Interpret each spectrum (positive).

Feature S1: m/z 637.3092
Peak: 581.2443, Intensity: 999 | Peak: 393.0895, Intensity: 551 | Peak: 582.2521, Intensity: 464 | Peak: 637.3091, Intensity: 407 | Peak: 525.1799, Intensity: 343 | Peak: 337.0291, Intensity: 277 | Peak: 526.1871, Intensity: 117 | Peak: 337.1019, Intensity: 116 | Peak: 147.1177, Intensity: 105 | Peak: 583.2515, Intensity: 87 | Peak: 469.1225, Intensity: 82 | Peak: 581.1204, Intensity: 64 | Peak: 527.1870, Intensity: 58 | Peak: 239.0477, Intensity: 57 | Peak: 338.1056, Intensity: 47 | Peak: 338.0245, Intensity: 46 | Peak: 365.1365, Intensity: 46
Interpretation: Losses from the precursor: C4H8 to 581.2443. Small ions: 147.1177 C11H15+. No confident formula. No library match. Elutes at 8.3 min.

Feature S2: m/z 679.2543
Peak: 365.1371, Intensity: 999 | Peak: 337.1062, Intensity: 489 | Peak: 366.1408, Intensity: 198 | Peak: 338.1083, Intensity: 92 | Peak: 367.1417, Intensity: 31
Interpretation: Tentative formulas, best first: C40H39O10+ (100% of fragment height). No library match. Elutes at 8.4 min.

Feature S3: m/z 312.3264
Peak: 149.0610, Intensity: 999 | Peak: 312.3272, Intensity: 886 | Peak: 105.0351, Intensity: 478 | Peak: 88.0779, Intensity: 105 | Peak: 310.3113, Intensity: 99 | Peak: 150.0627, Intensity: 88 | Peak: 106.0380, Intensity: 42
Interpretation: The ion is C20H42NO+. This scan alone may not settle the call. Much of the strong signal is not assigned to this ion. Elutes at 8.9 min.

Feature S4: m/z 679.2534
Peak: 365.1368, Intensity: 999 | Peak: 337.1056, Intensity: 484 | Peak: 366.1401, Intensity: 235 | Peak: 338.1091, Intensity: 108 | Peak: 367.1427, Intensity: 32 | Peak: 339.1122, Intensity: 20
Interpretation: Tentative formulas, best first: C40H39O10+ (100% of fragment height). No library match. Elutes at 8.9 min.

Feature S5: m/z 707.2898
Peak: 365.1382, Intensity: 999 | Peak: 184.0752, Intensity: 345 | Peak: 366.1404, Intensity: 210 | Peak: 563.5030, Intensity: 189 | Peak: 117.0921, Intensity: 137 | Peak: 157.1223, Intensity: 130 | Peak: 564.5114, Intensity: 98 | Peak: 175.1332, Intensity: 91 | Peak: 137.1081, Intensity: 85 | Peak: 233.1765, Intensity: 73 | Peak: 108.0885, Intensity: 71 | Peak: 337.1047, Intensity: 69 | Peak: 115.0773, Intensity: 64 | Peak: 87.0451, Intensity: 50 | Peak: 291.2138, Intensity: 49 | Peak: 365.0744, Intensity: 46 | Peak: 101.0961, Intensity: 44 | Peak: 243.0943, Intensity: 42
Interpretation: Small ions: 115.0773 C6H11O2+, 87.0451 C4H7O2+. Tentative formulas, best first: C28H52O18P+ (85% of fragment height). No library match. Elutes at 9.1 min.

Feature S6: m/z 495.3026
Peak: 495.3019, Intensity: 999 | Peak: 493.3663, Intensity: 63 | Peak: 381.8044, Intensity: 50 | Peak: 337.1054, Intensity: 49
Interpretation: The ion is C29H45NaO3P+. This ion alone may not settle the call. Elutes at 9.3 min.

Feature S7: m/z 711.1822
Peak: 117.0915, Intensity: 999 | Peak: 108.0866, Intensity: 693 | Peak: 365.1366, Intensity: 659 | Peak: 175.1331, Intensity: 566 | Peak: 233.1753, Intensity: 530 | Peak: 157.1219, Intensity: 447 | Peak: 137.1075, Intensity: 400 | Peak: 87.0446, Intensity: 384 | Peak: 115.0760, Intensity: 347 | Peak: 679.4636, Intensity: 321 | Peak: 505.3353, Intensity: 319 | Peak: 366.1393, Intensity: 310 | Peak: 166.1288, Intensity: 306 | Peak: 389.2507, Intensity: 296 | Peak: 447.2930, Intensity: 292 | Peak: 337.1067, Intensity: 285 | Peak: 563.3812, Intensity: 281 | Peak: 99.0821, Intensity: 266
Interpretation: Small ions: 87.0446 C4H7O2+. No confident formula. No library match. Elutes at 9.5 min.

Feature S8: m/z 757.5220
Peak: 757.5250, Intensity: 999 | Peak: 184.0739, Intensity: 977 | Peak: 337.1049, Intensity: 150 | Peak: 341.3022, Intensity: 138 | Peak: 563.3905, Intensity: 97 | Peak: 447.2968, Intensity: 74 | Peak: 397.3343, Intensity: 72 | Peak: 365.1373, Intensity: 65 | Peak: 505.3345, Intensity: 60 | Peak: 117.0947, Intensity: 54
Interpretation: Tentative composition C42H75N2NaO6P+. This ion alone may not settle the call. Confidence 0.83. Elutes at 9.5 min.

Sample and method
Source: Homo sapiens
MS platform: maXis
Preparation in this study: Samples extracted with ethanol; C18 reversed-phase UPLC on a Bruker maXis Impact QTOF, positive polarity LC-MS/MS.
Method: C18 RP-UPLC maXis Impact positive mode
Material: feces
Clinical group: healthy late preterm infant
